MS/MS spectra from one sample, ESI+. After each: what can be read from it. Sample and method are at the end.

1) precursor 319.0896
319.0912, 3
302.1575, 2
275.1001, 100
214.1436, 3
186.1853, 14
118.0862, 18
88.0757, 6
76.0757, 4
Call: C13H16N2NaO6+; most likely C13H16N2O6 as [M+Na]+. No structure assigned. This ion alone may not settle the call. tR 451 s.
Peak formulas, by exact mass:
- 319.0912: C13H16N2NaO6+ (precursor)
- 275.1001: C12H16N2NaO4+
- 118.0862: C5H12NO2+
- 88.0757: C4H10NO+

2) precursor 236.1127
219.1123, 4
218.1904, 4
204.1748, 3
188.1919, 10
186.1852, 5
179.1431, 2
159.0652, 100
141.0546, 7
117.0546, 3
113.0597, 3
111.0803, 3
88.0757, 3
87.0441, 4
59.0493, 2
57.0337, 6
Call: [M+NH4]+ of C9H14O6, probably triacetin, CC(=O)OCC(COC(C)=O)OC(C)=O. tR 454 s.
Peak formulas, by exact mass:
- 159.0652: C7H11O4+
- 141.0546: C7H9O3+
- 87.0441: C4H7O2+
- 57.0337: C3H5O+
Candidates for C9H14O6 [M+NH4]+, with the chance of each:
- 0.84 triacetin, CC(=O)OCC(COC(C)=O)OC(C)=O
- 0.16 none of these

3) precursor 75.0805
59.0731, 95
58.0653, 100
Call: Best ion formula, uncertain: C4H11O+. Some main peaks are unassigned, so the spectrum may be mixed. tR 455 s.

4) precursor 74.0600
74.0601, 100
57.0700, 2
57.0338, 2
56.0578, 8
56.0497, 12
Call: Composition C3H8NO+; not identified further. May be an in-source fragment. tR 456 s.
Peak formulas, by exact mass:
- 74.0601: C3H8NO+ (precursor)
- 57.0338: C3H5O+
- 56.0497: C3H6N+

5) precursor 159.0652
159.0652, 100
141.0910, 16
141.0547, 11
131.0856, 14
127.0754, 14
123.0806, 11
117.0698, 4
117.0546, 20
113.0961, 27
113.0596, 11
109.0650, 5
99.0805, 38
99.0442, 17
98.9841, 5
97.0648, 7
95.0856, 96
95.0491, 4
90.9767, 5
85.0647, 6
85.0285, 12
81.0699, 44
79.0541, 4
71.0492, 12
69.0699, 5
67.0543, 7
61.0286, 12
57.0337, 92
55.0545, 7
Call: Composition C7H11O4+; not identified further. May be an in-source fragment. tR 456 s.
Peak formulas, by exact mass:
- 159.0652: C7H11O4+ (precursor)
- 141.0547: C7H9O3+
- 117.0546: C5H9O3+
- 113.0596: C6H9O2+
- 99.0442: C5H7O2+
- 97.0648: C6H9O+
- 95.0491: C6H7O+
- 85.0647: C5H9O+
- 85.0285: C4H5O2+
- 81.0699: C6H9+
- 79.0541: C6H7+
- 71.0492: C4H7O+
- 69.0699: C5H9+
- 67.0543: C5H7+
- 61.0286: C2H5O2+
- 57.0337: C3H5O+
- 55.0545: C4H7+

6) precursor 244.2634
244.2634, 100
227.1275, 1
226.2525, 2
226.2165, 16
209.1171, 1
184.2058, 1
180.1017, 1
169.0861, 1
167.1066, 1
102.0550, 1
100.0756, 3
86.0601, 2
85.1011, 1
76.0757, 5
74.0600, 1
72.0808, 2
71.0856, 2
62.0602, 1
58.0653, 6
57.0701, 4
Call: C15H34NO+; most likely C15H33NO as [M+H]+. No structure assigned. tR 457 s.

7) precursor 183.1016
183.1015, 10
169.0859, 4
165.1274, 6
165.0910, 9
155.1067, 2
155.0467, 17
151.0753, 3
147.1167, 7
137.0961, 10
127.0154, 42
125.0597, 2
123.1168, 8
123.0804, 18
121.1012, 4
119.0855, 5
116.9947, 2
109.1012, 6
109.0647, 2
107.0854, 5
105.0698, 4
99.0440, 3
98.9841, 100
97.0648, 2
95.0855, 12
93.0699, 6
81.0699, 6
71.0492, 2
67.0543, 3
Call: C10H15O3+; most likely C10H14O3 as [M+H]+. No structure assigned. Some main peaks are unassigned, so the spectrum may be mixed. tR 458 s.

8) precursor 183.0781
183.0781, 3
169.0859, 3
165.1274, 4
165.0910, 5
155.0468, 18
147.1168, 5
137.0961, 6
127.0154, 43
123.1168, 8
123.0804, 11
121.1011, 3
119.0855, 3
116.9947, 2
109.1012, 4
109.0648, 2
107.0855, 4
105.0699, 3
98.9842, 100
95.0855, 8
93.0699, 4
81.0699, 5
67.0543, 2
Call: Tentatively Triethyl phosphate, CCOP(=O)(OCC)OCC (C6H15O4P, [M+H]+). The call may need more than this one scan. tR 459 s.
Peak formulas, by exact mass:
- 183.0781: C6H16O4P+ (precursor)
- 155.0468: C4H12O4P+
- 127.0154: C2H8O4P+
- 98.9842: H4O4P+
- 81.0699: C6H9+
Candidates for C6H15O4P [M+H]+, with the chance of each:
- 0.66 Triethyl phosphate, CCOP(=O)(OCC)OCC
- 0.34 none of these

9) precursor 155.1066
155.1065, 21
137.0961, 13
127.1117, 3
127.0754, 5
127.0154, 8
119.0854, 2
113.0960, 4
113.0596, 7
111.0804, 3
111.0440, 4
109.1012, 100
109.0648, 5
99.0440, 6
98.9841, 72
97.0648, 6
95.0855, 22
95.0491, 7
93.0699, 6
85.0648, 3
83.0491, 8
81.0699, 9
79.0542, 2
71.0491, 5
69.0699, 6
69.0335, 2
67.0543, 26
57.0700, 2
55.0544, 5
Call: C9H15O2+; most likely C9H14O2 as [M+H]+. No structure assigned. tR 459 s.
Peak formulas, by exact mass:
- 155.1065: C9H15O2+ (precursor)
- 137.0961: C9H13O+
- 127.0754: C7H11O2+
- 113.0960: C7H13O+
- 113.0596: C6H9O2+
- 111.0440: C6H7O2+
- 109.1012: C8H13+
- 109.0648: C7H9O+
- 99.0440: C5H7O2+
- 97.0648: C6H9O+
- 95.0855: C7H11+
- 95.0491: C6H7O+
- 93.0699: C7H9+
- 83.0491: C5H7O+
- 81.0699: C6H9+
- 71.0491: C4H7O+
- 69.0699: C5H9+
- 67.0543: C5H7+
- 55.0544: C4H7+

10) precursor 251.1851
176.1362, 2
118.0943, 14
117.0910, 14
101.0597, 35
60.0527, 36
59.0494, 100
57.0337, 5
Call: Tentatively Tetrapropylene glycol, CC(O)COC(C)COC(C)COC(C)CO (C12H26O5, [M+H]+). tR 461 s.
Peak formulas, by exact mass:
- 117.0910: C6H13O2+
- 101.0597: C5H9O2+
- 59.0494: C3H7O+
- 57.0337: C3H5O+
Candidates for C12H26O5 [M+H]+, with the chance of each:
- 0.67 Tetrapropylene glycol, CC(O)COC(C)COC(C)COC(C)CO
- 0.05 CC(O)COC(C)COCC(C)OCC(C)O
- 0.28 none of these

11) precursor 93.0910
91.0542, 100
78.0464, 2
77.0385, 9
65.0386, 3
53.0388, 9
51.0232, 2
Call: Unknown. tR 463 s.

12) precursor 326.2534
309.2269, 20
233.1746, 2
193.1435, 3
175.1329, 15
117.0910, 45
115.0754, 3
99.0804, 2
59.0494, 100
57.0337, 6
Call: [M+NH4]+ of C15H32O6, probably PPG (5), CC(O)COC(C)COC(C)COC(C)COC(C)CO. tR 463 s.
Peak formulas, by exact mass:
- 309.2269: C15H33O6+
- 175.1329: C9H19O3+
- 117.0910: C6H13O2+
- 59.0494: C3H7O+
- 57.0337: C3H5O+
Candidates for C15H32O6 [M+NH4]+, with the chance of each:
- 0.71 PPG (5), CC(O)COC(C)COC(C)COC(C)COC(C)CO
- 0.09 OCCCOCCCOCCCOCCCOCCCO
- 0.03 CC(O)COCC(C)OC(C)COCC(C)OC(C)CO
- 0.17 none of these

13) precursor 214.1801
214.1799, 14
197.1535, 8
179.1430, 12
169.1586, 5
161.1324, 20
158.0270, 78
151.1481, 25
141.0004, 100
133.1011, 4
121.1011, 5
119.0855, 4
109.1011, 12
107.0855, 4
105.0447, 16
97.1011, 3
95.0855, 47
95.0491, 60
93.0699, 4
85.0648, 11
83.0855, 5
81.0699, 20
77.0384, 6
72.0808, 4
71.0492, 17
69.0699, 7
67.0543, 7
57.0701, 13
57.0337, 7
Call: Composition C12H24NO2+; not identified further. tR 464 s.
Peak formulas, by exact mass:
- 214.1799: C12H24NO2+ (precursor)
- 197.1535: C12H21O2+
- 179.1430: C12H19O+
- 169.1586: C11H21O+
- 161.1324: C12H17+
- 151.1481: C11H19+
- 121.1011: C9H13+
- 119.0855: C9H11+
- 109.1011: C8H13+
- 95.0855: C7H11+
- 95.0491: C6H7O+
- 85.0648: C5H9O+
- 83.0855: C6H11+
- 81.0699: C6H9+
- 77.0384: C6H5+
- 71.0492: C4H7O+
- 69.0699: C5H9+
- 67.0543: C5H7+
- 57.0701: C4H9+
- 57.0337: C3H5O+

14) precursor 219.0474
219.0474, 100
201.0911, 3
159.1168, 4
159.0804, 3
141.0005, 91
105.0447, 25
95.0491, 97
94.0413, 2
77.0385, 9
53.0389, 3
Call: Tentatively Diphenylsulfone, O=S(=O)(c1ccccc1)c1ccccc1 (C12H10O2S, [M+H]+). tR 464 s.
Peak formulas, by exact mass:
- 219.0474: C12H11O2S+ (precursor)
- 141.0005: C6H5O2S+
- 95.0491: C6H7O+
- 77.0385: C6H5+
Candidates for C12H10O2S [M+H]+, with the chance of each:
- 0.66 Diphenylsulfone, O=S(=O)(c1ccccc1)c1ccccc1
- 0.34 none of these

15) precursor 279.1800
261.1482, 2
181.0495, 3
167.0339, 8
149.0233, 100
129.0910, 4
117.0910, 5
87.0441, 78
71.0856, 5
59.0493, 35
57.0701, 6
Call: C13H27O6+; most likely C13H26O6 as [M+H]+. No structure assigned. tR 465 s.
Peak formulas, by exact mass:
- 129.0910: C7H13O2+
- 117.0910: C6H13O2+
- 87.0441: C4H7O2+
- 71.0856: C5H11+
- 59.0493: C3H7O+
- 57.0701: C4H9+
Candidates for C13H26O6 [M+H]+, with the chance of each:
- 0.11 CC(O)COC(C)COC(C)COC(C)COC=O (in silico)
- 0.03 CC(COC(C)COC(C)COC(C)CO)OC=O (in silico)
- 0.86 none of these

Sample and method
Mass spectrometer: Q Exactive HF
Run type: pooled QC
Method: reverse phase, positive mode, data dependent acquisition, Q Exactive HF
Dataset: Komagataella phaffii metabolites RP MeOH
